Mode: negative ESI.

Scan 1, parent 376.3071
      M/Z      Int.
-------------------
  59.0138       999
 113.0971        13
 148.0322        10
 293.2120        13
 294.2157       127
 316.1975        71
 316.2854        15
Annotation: Ion formula probably C20H42NO5-. Collision energy 27.5.
Possible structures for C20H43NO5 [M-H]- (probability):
  0.12 6-(tetradecylamino)hexane-1,2,3,4,5-pentol, CCCCCCCCCCCCCCNCC(O)C(O)C(O)C(O)CO
  0.88 none of these
Annotated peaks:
  59.0138 C2H3O2-

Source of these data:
Organism listed for the study: Coptis chinensis
MS platform: Q Exactive
Data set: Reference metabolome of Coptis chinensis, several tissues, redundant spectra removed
